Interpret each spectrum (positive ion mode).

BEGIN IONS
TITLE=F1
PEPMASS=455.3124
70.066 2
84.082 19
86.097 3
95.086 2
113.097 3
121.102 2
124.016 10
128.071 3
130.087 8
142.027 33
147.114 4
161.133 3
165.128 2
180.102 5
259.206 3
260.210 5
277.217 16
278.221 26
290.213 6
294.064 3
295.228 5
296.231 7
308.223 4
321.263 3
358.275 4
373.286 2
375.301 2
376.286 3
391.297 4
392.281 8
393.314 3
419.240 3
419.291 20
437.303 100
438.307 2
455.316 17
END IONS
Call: C24H43N2O6+; most likely C24H42N2O6 as [M+H]+. No structure assigned. It comes off at 12.3 min.
Assigned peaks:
  84.082 C5H10N+
  124.016 C6H4O3+•
  130.087 C6H12NO2+
  142.027 C6H6O4+•
  180.102 C10H14NO2+
  277.217 C18H29O2+
  290.213 C18H28NO2+
  295.228 C18H31O3+
  308.223 C18H30NO3+
  358.275 C23H36NO2+ (CH7NO4 lost)
  392.281 C23H38NO4+ (CH5NO2 lost)
  419.291 C24H39N2O4+ (2 H2O lost)
  437.303 C24H41N2O5+ (H2O lost)
  455.316 precursor

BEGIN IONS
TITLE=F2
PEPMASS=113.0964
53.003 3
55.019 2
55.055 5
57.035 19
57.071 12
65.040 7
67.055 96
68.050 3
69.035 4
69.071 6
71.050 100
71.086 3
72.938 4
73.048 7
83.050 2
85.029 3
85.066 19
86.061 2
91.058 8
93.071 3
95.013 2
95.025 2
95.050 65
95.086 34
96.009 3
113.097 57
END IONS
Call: C7H13O+; most likely C7H12O as [M+H]+. No structure assigned. It comes off at 12.4 min.
Candidates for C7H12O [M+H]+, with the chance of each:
  4-Heptenal, CCC=CCCC=O, p=0.08
  1-Hepten-3-one, C=CC(=O)CCCC, p=0.04
  3-ethylpenta-1,4-dien-3-ol, C=CC(O)(C=C)CC, p=0.04
  1,6-Heptadien-4-ol, C=CCC(O)CC=C, p=0.03
  not listed, p=0.81
Assigned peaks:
  55.055 C4H7+ (C3H6O lost)
  57.035 C3H5O+ (C4H8 lost)
  57.071 C4H9+ (C3H4O lost)
  65.040 C5H5+ (C2H8O lost)
  67.055 C5H7+ (C2H6O lost)
  69.035 C4H5O+ (C3H8 lost)
  69.071 C5H9+ (C2H4O lost)
  71.050 C4H7O+ (C3H6 lost)
  85.066 C5H9O+ (C2H4 lost)
  95.086 C7H11+ (H2O lost)
  113.097 precursor

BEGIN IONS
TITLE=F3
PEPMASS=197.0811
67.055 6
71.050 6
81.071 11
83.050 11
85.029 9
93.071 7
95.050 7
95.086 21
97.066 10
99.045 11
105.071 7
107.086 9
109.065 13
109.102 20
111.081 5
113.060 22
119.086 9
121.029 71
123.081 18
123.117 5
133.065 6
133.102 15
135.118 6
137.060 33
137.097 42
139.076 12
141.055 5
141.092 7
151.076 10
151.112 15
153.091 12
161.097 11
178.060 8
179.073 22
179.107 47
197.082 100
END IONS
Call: C10H13O4+; most likely C10H12O4 as [M+H]+. No structure assigned. It comes off at 12.4 min.
Candidates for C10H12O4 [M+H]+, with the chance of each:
  Cantharidin, CC12C(=O)OC(=O)C1(C)C1CCC2O1, p=0.14
  not listed, p=0.86
Assigned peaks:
  67.055 C5H7+
  71.050 C4H7O+
  81.071 C6H9+
  83.050 C5H7O+
  85.029 C4H5O2+
  93.071 C7H9+
  95.050 C6H7O+
  95.086 C7H11+
  97.066 C6H9O+
  99.045 C5H7O2+ (C5H6O2 lost)
  105.071 C8H9+ (C2H4O4 lost)
  107.086 C8H11+ (C2H2O4 lost)
  109.065 C7H9O+ (C3H4O3 lost)
  109.102 C8H13+ (C2O4 lost)
  111.081 C7H11O+ (C3H2O3 lost)
  113.060 C6H9O2+ (C4H4O2 lost)
  119.086 C9H11+ (CH2O4 lost)
  121.029 C7H5O2+ (C3H8O2 lost)
  123.081 C8H11O+ (C2H2O3 lost)
  133.065 C9H9O+ (CH2O2 + H2O lost)
  137.060 C8H9O2+ (C2H4O2 lost)
  139.076 C8H11O2+ (C2H2O2 lost)
  141.055 C7H9O3+ (C3H4O lost)
  141.092 C8H13O2+ (C2O2 lost)
  151.076 C9H11O2+ (CH2O2 lost)
  153.091 C9H13O2+ (CO2 lost)
  197.082 precursor

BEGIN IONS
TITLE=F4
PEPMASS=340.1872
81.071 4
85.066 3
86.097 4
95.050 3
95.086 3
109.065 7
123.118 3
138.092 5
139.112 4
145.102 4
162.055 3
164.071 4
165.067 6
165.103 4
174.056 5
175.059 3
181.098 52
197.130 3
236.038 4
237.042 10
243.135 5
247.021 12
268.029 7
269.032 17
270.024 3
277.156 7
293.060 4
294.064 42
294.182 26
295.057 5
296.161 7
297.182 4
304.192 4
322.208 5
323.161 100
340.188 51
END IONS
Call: C16H26N3O5+; most likely C16H25N3O5 as [M+H]+. No structure assigned. It comes off at 12.4 min.
Assigned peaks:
  86.097 C5H12N+
  109.065 C7H9O+
  138.092 C8H12NO+
  139.112 C9H15O+
  164.071 C9H10NO2+
  165.067 C8H9N2O2+
  165.103 C9H13N2O+
  174.056 C10H8NO2+
  181.098 C9H13N2O2+
  243.135 C11H19N2O4+ (C5H7NO lost)
  277.156 C15H21N2O3+ (CH5NO2 lost)
  294.182 C15H24N3O3+ (CH2O2 lost)
  296.161 C14H22N3O4+ (C2H4O lost)
  297.182 C15H25N2O4+ (HNCO lost)
  323.161 C16H23N2O5+ (NH3 lost)
  340.188 precursor

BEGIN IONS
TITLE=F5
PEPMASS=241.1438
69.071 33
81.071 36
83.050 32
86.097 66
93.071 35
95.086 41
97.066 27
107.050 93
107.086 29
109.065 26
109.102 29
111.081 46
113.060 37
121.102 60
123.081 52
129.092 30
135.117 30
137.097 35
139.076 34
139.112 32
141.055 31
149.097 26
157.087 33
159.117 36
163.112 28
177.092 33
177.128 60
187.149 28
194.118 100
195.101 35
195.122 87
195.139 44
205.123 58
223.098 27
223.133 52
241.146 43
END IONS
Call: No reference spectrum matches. Formula: undetermined. Neutral losses: H2O to 223.133, 2 H2O to 205.123, CH2O2 to 195.139, CH2O2 + H2O to 177.128. By mass alone: 135.117 C10H15+, 121.102 C9H13+, 113.060 C6H9O2+, 111.081 C7H11O+, 109.102 C8H13+, 109.065 C7H9O+, 107.086 C8H11+, 107.050 C7H7O+, 97.066 C6H9O+, 95.086 C7H11+, 93.071 C7H9+, 86.097 C5H12N+, 83.050 C5H7O+, 81.071 C6H9+, 69.071 C5H9+. Often a marker: 86.097 (leucine or isoleucine immonium); isomers are possible. It comes off at 12.4 min.

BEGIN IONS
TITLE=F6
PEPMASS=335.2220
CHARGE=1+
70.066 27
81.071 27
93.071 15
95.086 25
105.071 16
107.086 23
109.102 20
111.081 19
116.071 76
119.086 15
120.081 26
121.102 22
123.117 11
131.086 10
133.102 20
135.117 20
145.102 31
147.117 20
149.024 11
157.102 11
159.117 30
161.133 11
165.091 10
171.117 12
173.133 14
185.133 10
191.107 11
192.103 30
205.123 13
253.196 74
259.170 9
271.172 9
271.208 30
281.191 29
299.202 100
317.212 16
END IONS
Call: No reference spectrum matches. Formula: undetermined. Neutral losses: H2O to 317.212, 2 H2O to 299.202, 3 H2O to 281.191, CH2O2 + H2O to 271.208. By mass alone: 173.133 C13H17+, 171.117 C13H15+, 161.133 C12H17+, 159.117 C12H15+, 157.102 C12H13+, 147.117 C11H15+, 145.102 C11H13+, 135.117 C10H15+, 133.102 C10H13+, 131.086 C10H11+, 123.117 C9H15+, 121.102 C9H13+, 120.081 C8H10N+, 119.086 C9H11+, 116.071 C5H10NO2+, 111.081 C7H11O+, 109.102 C8H13+, 107.086 C8H11+, 105.071 C8H9+, 95.086 C7H11+, 93.071 C7H9+, 81.071 C6H9+, 70.066 C4H8N+. Often a marker: 120.081 (phenylalanine immonium), 70.066 (proline immonium); isomers are possible. It comes off at 12.4 min.

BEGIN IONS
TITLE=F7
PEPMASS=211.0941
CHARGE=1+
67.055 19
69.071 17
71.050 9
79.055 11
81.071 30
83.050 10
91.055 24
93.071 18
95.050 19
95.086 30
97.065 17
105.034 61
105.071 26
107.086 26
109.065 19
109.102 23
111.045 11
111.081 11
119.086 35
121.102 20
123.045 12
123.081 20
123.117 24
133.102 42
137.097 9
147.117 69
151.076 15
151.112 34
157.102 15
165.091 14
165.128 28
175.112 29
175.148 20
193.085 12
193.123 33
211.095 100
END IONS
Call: C9H16NaO4+; most likely C9H16O4 as [M+Na]+. No structure assigned. This ion alone may not settle the call. It comes off at 12.4 min.
Assigned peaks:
  67.055 C5H7+
  69.071 C5H9+
  71.050 C4H7O+
  79.055 C6H7+
  81.071 C6H9+
  83.050 C5H7O+
  91.055 C7H7+
  93.071 C7H9+
  95.050 C6H7O+
  95.086 C7H11+
  97.065 C6H9O+
  105.034 C7H5O+
  105.071 C8H9+
  107.086 C8H11+
  109.065 C7H9O+
  109.102 C8H13+
  111.045 C6H7O2+
  111.081 C7H11O+
  119.086 C9H11+ (H5NaO4 lost)
  123.045 C7H7O2+ (C2H9NaO2 lost)
  123.081 C8H11O+ (CH5NaO3 lost)
  137.097 C9H13O+ (H3NaO3 lost)
  151.076 C9H11O2+ (H5NaO2 lost)
  193.085 C9H14NaO3+ (H2O lost)
  211.095 precursor

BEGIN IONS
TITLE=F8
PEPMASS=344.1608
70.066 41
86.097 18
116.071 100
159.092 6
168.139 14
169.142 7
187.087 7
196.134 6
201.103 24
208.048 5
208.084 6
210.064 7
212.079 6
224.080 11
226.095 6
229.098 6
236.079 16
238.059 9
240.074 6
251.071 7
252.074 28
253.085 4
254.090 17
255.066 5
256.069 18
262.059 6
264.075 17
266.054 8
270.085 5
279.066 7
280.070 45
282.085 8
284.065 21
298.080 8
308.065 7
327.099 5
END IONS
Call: C18H22N3O4+; most likely C18H21N3O4 as [M+H]+. No structure assigned. It comes off at 12.4 min.
Candidates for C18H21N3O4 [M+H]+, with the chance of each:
  CC(=O)NC(Cc1c[nH]c2ccccc12)C(=O)N1CCCC1C(=O)O (in silico), p=0.10
  not listed, p=0.90
Assigned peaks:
  70.066 C4H8N+
  86.097 C5H12N+
  116.071 C5H10NO2+
  159.092 C10H11N2+
  168.139 C10H18NO+
  187.087 C11H11N2O+
  196.134 C11H18NO2+
  201.103 C12H13N2O+
  224.080 C10H12N2O4+•
  229.098 C13H13N2O2+
  236.079 C11H12N2O4+•
  251.071 C16H11O3+ (C2H11N3O lost)
  255.066 C15H11O4+ (C3H11N3 lost)

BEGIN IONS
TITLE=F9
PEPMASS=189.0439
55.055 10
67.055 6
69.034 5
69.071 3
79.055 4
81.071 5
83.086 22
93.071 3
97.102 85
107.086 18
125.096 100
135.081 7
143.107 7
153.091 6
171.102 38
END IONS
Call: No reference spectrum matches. Formula: undetermined. By mass alone: 69.034 C4H5O+, 67.055 C5H7+, 55.055 C4H7+. It comes off at 12.5 min.

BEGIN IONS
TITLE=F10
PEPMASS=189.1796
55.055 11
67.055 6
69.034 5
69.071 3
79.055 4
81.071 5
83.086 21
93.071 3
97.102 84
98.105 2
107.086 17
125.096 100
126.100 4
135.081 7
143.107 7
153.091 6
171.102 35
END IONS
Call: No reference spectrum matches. Formula: undetermined. It comes off at 12.5 min.

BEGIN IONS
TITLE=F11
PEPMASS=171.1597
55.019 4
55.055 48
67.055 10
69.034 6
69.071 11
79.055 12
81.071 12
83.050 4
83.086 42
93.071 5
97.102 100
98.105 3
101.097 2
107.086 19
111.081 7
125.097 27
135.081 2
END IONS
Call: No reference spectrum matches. Formula: undetermined. It comes off at 12.5 min.

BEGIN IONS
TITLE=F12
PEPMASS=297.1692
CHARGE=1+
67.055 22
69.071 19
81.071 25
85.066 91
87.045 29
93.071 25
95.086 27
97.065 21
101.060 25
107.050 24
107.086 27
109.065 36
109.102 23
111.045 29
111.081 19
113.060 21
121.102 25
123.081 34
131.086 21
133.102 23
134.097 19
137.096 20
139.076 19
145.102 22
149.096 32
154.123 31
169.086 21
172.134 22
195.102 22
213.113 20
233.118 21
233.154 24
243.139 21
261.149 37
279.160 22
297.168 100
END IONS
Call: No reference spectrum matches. Formula: undetermined. Neutral losses: H2O to 279.160, 2 H2O to 261.149, 3 H2O to 243.139, CH2O2 + H2O to 233.154. By mass alone: 145.102 C11H13+, 134.097 C9H12N+, 133.102 C10H13+, 131.086 C10H11+, 121.102 C9H13+, 111.081 C7H11O+, 109.102 C8H13+, 109.065 C7H9O+, 107.086 C8H11+, 107.050 C7H7O+, 101.060 C5H9O2+, 97.065 C6H9O+, 95.086 C7H11+, 93.071 C7H9+, 87.045 C4H7O2+, 85.066 C5H9O+, 81.071 C6H9+, 69.071 C5H9+, 67.055 C5H7+. It comes off at 12.5 min.

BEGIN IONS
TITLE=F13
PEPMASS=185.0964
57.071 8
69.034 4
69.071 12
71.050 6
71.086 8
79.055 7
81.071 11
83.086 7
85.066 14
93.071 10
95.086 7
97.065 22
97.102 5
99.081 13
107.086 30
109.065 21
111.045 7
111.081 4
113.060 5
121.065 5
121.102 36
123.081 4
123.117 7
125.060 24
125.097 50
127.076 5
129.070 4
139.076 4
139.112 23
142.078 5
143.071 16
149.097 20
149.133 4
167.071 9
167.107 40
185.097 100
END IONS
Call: Best ion formula, uncertain: C13H13O+. The call may need more than this one scan. It comes off at 12.5 min.

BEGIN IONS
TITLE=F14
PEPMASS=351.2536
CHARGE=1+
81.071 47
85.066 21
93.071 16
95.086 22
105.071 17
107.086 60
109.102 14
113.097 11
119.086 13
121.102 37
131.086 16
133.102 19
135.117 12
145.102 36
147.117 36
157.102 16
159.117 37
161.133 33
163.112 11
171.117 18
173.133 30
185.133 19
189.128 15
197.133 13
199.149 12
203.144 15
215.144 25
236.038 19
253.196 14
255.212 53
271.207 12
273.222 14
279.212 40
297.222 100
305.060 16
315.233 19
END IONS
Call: C21H35O4+; most likely C21H34O4 as [M+H]+. No structure assigned. It comes off at 12.6 min.
Assigned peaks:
  81.071 C6H9+
  85.066 C5H9O+
  93.071 C7H9+
  95.086 C7H11+
  105.071 C8H9+
  107.086 C8H11+
  109.102 C8H13+
  113.097 C7H13O+
  119.086 C9H11+
  121.102 C9H13+
  131.086 C10H11+
  133.102 C10H13+
  135.117 C10H15+
  145.102 C11H13+
  147.117 C11H15+
  157.102 C12H13+
  159.117 C12H15+
  161.133 C12H17+
  163.112 C11H15O+
  171.117 C13H15+
  173.133 C13H17+
  185.133 C14H17+
  189.128 C13H17O+
  203.144 C14H19O+
  253.196 C19H25+ (C2H10O4 lost)
  255.212 C19H27+ (C2H8O4 lost)
  271.207 C19H27O+ (C2H8O3 lost)
  273.222 C19H29O+ (C2H6O3 lost)
  279.212 C21H27+ (H8O4 lost)
  297.222 C21H29O+ (3 H2O lost)
  315.233 C21H31O2+ (2 H2O lost)

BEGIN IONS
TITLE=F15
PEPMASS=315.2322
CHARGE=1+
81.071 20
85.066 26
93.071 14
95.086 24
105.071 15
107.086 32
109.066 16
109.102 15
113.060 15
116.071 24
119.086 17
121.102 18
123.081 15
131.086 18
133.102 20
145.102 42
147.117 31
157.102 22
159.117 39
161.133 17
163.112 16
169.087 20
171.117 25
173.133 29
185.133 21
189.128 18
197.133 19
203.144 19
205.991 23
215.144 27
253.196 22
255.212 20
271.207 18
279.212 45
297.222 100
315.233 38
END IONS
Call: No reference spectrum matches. Formula: undetermined. Neutral losses: H2O to 297.222, 2 H2O to 279.212, C2H4O2 to 255.212. By mass alone: 173.133 C13H17+, 171.117 C13H15+, 161.133 C12H17+, 159.117 C12H15+, 157.102 C12H13+, 147.117 C11H15+, 145.102 C11H13+, 133.102 C10H13+, 131.086 C10H11+, 121.102 C9H13+, 119.086 C9H11+, 113.060 C6H9O2+, 109.102 C8H13+, 109.066 C7H9O+, 107.086 C8H11+, 105.071 C8H9+, 95.086 C7H11+, 93.071 C7H9+, 85.066 C5H9O+, 81.071 C6H9+. It comes off at 12.6 min.

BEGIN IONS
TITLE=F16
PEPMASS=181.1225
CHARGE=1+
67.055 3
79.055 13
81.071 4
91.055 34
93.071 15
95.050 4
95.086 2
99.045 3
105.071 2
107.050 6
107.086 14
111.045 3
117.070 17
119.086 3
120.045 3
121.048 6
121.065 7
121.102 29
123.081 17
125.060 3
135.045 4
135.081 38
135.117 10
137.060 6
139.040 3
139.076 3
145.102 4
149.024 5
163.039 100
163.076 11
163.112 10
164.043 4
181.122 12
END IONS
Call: Composition C11H17O2+; not identified further. It comes off at 12.6 min.
Assigned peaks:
  79.055 C6H7+
  81.071 C6H9+
  91.055 C7H7+ (C4H10O2 lost)
  93.071 C7H9+ (C4H8O2 lost)
  95.050 C6H7O+ (C5H10O lost)
  107.050 C7H7O+ (C4H10O lost)
  107.086 C8H11+ (C3H6O2 lost)
  117.070 C9H9+ (C2H8O2 lost)
  121.065 C8H9O+ (C3H8O lost)
  121.102 C9H13+ (C2H4O2 lost)
  123.081 C8H11O+ (C3H6O lost)
  135.081 C9H11O+ (C2H6O lost)
  135.117 C10H15+ (CH2O2 lost)
  137.060 C8H9O2+ (C3H8 lost)
  145.102 C11H13+ (2 H2O lost)
  163.112 C11H15O+ (H2O lost)
  181.122 precursor

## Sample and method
Organism or sample type: Mus musculus
Acquired on: Q-Exactive
Study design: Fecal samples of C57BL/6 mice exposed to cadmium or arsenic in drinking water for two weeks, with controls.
Strain: C57BL/6
Method: nanoLC Q-Exactive positive DDA
Material: feces
Time: 2 weeks exposure
Medium: drinking water
Study: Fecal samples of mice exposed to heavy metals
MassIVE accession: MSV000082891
